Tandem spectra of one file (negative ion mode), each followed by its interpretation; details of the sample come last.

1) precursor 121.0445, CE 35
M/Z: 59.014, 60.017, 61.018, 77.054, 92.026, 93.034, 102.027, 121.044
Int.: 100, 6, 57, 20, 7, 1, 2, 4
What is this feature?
No annotation. The spectrum may be mixed. Retention 677 s.

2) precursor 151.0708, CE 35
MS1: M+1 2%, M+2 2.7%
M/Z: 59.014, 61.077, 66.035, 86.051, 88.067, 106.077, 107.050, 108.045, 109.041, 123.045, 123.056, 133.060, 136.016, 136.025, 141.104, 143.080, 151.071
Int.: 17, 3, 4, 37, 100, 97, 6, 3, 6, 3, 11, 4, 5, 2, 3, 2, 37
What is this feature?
Fragments with one fitting formula: 59.014 C2H3O2-. Retention 689 s.

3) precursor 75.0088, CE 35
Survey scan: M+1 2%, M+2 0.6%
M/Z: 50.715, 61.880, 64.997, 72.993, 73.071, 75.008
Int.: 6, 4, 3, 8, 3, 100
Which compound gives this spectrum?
Likely formula C2H4O3 ([M-H]-, ion C2H3O3-). Retention 689 s.

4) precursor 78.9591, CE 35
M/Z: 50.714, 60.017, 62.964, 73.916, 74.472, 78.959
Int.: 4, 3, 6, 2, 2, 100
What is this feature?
Ion formula probably CClO2-. Retention 677 s.

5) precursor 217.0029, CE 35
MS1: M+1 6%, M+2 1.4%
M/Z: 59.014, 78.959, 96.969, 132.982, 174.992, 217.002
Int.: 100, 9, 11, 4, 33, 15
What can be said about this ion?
Mass differences fit C2H2O to 174.992. Fragments with one fitting formula: 59.014 C2H3O2-. Retention 679 s.

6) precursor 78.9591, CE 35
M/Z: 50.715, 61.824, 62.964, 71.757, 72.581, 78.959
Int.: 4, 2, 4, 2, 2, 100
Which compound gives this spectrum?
Ion formula probably CClO2-. A better scan would help confirm this. Retention 681 s.

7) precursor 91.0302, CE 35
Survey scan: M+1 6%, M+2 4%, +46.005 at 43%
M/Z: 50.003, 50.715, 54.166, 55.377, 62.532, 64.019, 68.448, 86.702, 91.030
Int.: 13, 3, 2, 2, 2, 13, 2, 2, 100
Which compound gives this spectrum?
Likely formula C5H4N2 ([M-H]-, ion C5H3N2-). Retention 678 s.
Peak formulas, by exact mass: 91.030 C5H3N2- (precursor); 64.019 C4H2N- (HCN lost); 50.003 C3N- (C2H3N lost)
Candidates for C5H4N2 [M-H]-, with the chance of each: Pyrrole-2-carbonitrile, N#Cc1ccc[nH]1 0.15; 1H-pyrrole-3-carbonitrile, N#Cc1cc[nH]c1 0.04; none of these 0.81

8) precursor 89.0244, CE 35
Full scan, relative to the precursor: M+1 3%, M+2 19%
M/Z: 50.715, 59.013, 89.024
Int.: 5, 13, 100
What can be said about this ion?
Likely formula C3H6O3 ([M-H]-, ion C3H5O3-). A better scan would help confirm this. Retention 678 s.
Peak formulas, by exact mass: 89.024 C3H5O3- (precursor); 59.013 C2H3O2- (CH2O lost)
Candidates for C3H6O3 [M-H]-, with the chance of each: 2-methyloxirane-2,3-diol, CC1(O)OC1O 0.24; Dihydroxyacetone, O=C(CO)CO 0.10; cyclopropane-1,1,2-triol, OC1CC1(O)O 0.09; Methoxyacetic acid, COCC(=O)O 0.07; 2-(hydroxymethyl)oxiran-2-ol, OCC1(O)CO1 0.04; none of these 0.46

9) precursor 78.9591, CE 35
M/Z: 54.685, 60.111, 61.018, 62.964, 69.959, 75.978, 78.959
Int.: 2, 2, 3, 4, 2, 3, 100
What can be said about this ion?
Ion formula probably CClO2-. Retention 691 s.

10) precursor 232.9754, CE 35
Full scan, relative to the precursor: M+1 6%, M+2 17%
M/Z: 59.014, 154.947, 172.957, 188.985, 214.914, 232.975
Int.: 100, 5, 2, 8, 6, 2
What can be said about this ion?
Fragments with one fitting formula: 59.014 C2H3O2-. Candidate ion formulas, none certain: C7H5O7S- (score 0.45, explains 68%). Retention 678 s.

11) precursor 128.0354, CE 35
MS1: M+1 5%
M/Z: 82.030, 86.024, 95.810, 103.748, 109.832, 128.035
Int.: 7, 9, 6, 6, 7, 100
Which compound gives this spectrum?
Composition C5H6NO3-; not identified further. A better scan would help confirm this. Retention 682 s.

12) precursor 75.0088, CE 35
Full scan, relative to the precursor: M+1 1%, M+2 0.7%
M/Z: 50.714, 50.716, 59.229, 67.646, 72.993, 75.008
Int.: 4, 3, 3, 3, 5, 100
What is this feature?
Composition C2H3O3-; not identified further. A better scan would help confirm this. Retention 679 s.

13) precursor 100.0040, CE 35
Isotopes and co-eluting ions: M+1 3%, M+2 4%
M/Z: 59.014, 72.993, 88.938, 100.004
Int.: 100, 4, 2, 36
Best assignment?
Likely formula C3H3NO3 ([M-H]-, ion C3H2NO3-). Some main peaks are unassigned, so the spectrum may be mixed. Retention 690 s.

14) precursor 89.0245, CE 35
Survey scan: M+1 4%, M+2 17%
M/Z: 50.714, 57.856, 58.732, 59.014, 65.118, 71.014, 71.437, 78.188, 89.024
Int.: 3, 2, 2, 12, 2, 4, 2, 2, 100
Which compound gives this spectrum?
Likely formula C3H6O3 ([M-H]-, ion C3H5O3-). Retention 691 s.
Peak formulas, by exact mass: 89.024 C3H5O3- (precursor); 71.014 C3H3O2- (H2O lost); 59.014 C2H3O2- (CH2O lost)
Candidates for C3H6O3 [M-H]-, with the chance of each: Glyceraldehyde, O=CC(O)CO 0.18; 3-hydroxypropionic acid, O=C(O)CCO 0.16; Lactic acid, CC(O)C(=O)O 0.05; none of these 0.61

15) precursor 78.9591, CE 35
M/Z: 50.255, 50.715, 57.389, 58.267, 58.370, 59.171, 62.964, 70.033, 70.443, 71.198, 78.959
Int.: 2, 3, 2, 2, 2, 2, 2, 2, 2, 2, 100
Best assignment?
Ion formula probably CClO2-. A better scan would help confirm this. Retention 686 s.

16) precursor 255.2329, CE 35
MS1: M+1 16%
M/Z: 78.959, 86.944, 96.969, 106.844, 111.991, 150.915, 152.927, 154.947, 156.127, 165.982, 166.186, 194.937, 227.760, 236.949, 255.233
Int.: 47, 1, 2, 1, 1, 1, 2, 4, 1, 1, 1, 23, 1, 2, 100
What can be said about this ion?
Composition C16H31O2-; not identified further. Retention 681 s.

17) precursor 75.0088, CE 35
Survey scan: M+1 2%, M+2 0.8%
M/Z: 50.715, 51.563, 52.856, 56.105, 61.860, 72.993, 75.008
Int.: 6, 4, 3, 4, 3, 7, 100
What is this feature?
Composition C2H3O3-; not identified further. A better scan would help confirm this. Retention 684 s.

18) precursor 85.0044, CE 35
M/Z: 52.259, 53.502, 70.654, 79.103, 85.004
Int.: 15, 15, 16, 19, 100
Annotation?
Composition C2HN2O2-; not identified further. A better scan would help confirm this. Retention 683 s.

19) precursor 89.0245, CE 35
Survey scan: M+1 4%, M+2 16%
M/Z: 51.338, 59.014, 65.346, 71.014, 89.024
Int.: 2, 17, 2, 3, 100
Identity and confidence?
Likely formula C3H6O3 ([M-H]-, ion C3H5O3-). Likely class: Organooxygen compounds. Retention 682 s.
Peak formulas, by exact mass: 89.024 C3H5O3- (precursor); 71.014 C3H3O2- (H2O lost); 59.014 C2H3O2- (CH2O lost)
Candidates for C3H6O3 [M-H]-, with the chance of each: Glyceraldehyde, O=CC(O)CO 0.18; 3-hydroxypropionic acid, O=C(O)CCO 0.16; Lactic acid, CC(O)C(=O)O 0.05; none of these 0.61

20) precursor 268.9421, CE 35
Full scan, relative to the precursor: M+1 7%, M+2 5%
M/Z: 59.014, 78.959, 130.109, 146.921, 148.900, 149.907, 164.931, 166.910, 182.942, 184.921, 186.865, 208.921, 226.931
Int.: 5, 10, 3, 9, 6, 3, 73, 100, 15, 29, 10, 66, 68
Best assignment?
Likely inorganic or metal-containing ion. Retention 692 s.

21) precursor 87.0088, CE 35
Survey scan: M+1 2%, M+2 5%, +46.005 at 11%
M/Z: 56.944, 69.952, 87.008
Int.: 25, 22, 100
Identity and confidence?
Composition C3H3O3-; not identified further. A better scan would help confirm this. Retention 675 s.

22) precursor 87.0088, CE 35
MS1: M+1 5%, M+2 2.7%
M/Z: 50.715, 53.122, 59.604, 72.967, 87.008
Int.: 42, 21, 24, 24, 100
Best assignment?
Composition C3H3O3-; not identified further. A better scan would help confirm this. Retention 690 s.

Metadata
Organism: Homo sapiens
Acquired on: Thermo Orbitrap Fusion Lumos Tribrid
Method: HILIC negative mode
Clinical group: leukemia
Material: pre-infusion CD19 CAR-T cells
Sample: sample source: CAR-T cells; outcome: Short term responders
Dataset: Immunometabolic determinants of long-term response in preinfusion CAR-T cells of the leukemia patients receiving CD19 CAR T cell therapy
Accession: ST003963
